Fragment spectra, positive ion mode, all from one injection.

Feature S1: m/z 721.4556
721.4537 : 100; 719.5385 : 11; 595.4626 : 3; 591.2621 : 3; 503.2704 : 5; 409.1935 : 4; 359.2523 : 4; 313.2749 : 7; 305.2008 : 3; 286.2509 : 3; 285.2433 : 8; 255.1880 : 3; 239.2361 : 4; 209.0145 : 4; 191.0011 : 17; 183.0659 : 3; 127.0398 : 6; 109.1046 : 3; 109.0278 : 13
Best ion formula, uncertain: C37H69O11S+. This ion alone may not settle the call. Elutes at 615 s.

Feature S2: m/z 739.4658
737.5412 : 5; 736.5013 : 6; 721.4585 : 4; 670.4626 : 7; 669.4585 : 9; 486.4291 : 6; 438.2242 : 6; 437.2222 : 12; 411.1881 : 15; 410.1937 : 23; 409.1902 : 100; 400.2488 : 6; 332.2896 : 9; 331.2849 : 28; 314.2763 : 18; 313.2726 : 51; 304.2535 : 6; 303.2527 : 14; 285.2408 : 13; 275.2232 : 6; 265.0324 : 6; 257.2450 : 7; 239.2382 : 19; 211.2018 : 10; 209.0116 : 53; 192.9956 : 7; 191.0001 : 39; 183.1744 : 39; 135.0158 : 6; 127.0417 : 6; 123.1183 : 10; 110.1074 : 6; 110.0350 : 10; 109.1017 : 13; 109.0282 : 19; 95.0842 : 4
Probably SQDG 28:0, C37H70O12S, as [M+H]+. Elutes at 616 s.

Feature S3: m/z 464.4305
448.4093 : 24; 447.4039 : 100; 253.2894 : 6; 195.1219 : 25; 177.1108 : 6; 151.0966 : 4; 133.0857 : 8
Precursor loses NH3 to 447.4039. [M+NH4]+ of C26H54O5; a weak lead is 2-[2-[2-(2-octadecoxyethoxy)ethoxy]ethoxy]ethanol, CCCCCCCCCCCCCCCCCCOCCOCCOCCOCCO or something close to it. Class: Organooxygen compounds. Elutes at 617 s.
Ranked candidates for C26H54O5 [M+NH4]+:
  0.55 2-[2-[2-(2-octadecoxyethoxy)ethoxy]ethoxy]ethanol, CCCCCCCCCCCCCCCCCCOCCOCCOCCOCCO
  0.45 not listed

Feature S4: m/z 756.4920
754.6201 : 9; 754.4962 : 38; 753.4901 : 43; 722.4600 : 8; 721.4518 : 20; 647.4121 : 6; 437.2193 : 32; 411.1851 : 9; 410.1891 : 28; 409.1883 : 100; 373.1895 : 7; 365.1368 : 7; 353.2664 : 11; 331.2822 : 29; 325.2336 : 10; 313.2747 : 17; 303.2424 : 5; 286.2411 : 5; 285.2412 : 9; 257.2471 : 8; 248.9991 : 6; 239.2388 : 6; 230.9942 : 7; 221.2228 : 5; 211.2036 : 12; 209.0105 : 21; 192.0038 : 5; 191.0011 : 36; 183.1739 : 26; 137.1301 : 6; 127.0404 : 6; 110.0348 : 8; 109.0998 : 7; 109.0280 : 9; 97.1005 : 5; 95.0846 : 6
Precursor loses H2O + NH3 to 721.4518. By mass alone: 97.1005 C7H13+. Elutes at 619 s.

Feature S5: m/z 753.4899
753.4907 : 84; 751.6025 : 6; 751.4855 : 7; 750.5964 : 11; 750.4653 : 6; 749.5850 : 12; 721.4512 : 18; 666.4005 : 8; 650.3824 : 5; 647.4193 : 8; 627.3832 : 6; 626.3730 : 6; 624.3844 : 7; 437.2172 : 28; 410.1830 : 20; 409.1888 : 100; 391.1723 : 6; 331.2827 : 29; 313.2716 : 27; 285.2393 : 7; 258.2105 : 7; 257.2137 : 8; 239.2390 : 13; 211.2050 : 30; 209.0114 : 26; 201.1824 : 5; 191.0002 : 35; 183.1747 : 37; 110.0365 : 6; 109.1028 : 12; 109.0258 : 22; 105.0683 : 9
Best ion formula, uncertain: C38H74O12P+. This scan alone may not settle the call. Elutes at 619 s.

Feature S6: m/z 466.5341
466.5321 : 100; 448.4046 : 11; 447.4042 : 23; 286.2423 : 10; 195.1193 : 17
Best ion formula, uncertain: C32H68N+. Elutes at 622 s.

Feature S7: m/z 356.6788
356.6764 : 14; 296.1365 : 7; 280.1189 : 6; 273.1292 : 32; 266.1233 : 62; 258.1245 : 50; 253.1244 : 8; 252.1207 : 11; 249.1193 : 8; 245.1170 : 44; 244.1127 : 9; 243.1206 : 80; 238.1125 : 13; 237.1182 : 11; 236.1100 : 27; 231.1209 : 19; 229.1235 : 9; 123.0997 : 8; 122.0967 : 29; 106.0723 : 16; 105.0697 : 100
By mass alone: 122.0967 C8H12N+, 105.0697 C8H9+. Elutes at 624 s.

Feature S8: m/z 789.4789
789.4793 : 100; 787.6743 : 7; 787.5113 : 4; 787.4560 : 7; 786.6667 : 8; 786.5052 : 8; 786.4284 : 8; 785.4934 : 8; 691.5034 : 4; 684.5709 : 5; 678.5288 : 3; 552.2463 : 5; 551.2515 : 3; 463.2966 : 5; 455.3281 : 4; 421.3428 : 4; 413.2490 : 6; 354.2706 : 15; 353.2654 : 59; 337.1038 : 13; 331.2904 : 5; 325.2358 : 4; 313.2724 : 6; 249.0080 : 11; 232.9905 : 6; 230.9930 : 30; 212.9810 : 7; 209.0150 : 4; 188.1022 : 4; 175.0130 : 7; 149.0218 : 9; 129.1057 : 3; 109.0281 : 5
Tentatively the lipid SQDG 30:0 (C39H74O12S, [M+Na]+). This ion alone may not settle the call. Elutes at 634 s.

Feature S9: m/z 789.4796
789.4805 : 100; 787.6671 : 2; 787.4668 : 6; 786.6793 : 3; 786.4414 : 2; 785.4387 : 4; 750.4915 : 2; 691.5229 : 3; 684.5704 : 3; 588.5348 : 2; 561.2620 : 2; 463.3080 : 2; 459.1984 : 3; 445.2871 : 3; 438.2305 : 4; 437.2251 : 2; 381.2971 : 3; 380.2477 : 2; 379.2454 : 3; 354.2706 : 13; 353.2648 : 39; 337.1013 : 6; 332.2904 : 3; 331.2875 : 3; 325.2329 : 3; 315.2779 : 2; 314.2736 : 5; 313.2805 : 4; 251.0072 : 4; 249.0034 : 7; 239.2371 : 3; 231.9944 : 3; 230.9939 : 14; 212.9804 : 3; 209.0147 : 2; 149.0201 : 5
Tentatively the lipid SQDG 30:0 (C39H74O12S, [M+Na]+). Elutes at 638 s.

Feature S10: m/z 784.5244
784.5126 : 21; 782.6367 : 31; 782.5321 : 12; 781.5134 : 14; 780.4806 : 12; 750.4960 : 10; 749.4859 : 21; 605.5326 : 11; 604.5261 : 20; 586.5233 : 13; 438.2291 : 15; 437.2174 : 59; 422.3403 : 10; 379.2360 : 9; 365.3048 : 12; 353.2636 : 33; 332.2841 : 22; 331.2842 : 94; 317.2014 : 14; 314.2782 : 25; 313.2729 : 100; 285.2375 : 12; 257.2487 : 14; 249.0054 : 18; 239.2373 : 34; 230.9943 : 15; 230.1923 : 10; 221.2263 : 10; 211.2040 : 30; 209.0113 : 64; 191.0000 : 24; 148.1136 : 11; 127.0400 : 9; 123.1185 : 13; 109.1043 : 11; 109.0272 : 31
Precursor loses H2O + NH3 to 749.4859. Main product ions: 437.2174 C20H37O8S+, 331.2842 C19H39O4+, 313.2729 C19H37O3+, 239.2373 C16H31O+, 209.0113 C6H9O6S+, 191.0000 C6H7O5S+. Tentatively the lipid SQDG 30:0 (C39H74O12S, [M+NH4]+). Elutes at 639 s.

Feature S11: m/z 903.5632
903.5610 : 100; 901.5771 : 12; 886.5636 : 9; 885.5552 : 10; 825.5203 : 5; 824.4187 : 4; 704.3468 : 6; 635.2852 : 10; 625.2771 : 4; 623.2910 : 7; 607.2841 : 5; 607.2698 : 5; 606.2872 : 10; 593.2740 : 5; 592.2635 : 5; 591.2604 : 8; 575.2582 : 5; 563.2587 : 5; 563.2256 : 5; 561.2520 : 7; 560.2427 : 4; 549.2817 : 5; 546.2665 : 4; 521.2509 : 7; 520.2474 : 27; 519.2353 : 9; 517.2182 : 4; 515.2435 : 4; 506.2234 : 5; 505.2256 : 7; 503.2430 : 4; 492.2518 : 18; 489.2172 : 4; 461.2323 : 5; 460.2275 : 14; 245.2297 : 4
Precursor loses H2O to 885.5552. Best ion formula, uncertain: C55H75N4O7+. Class: Tetrapyrroles and derivatives. This scan alone may not settle the call. Elutes at 644 s.

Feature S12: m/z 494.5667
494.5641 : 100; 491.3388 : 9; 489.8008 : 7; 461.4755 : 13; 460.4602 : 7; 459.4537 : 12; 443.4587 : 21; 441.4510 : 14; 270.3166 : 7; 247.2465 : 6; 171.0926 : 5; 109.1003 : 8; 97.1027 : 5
Best ion formula, uncertain: C34H72N+. Elutes at 650 s.

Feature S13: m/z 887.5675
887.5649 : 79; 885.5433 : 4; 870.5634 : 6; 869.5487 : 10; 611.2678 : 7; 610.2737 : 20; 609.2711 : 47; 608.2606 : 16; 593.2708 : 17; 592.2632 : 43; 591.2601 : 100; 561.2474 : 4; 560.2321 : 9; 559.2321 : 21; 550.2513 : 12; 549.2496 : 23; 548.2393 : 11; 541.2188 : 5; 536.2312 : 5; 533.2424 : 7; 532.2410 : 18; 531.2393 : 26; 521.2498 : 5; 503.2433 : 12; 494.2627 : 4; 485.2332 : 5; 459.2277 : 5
Best ion formula, uncertain: C55H75N4O6+. Class: Tetrapyrroles and derivatives. This scan alone may not settle the call. Elutes at 654 s.
Ranked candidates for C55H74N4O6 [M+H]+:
  0.17 Bacteriochlorophyll B, CC=C1c2cc3[nH]c4c(c3C)C(=O)C(C(=O)OC)c4c3nc(cc4[nH]c(cc(n2)C1C)c(C(C)=O)c4C)C(C)C3CCC(=O)OCC=C(C)CCCC(C)CCCC(C)CCCC(C)C
  0.03 C=Cc1c2[nH]c(c1C)C=C1NC(=C3c4[nH]c(c(C)c4C(=O)C3C(=O)OC)C=c3[nH]c(c(C=O)c3CC)=C2)C(CCC(=O)OCC=C(C)CCCC(C)CCCC(C)CCCC(C)C)C1C
  0.80 not listed

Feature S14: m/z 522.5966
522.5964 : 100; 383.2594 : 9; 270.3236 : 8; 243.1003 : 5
Composition C36H76N+; not identified further. Elutes at 654 s.

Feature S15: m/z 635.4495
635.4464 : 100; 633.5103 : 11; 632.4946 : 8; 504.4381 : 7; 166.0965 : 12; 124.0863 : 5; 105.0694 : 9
C35H64NaO8+; most likely C35H64O8 as [M+Na]+. No structure assigned. This scan alone may not settle the call. Elutes at 654 s.

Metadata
Sample origin: Cyanobacteria
MS platform: maXis
Dataset: Cyanobacteria Plate 32 33 34
Keywords: cyanobacterial extracts
Accession: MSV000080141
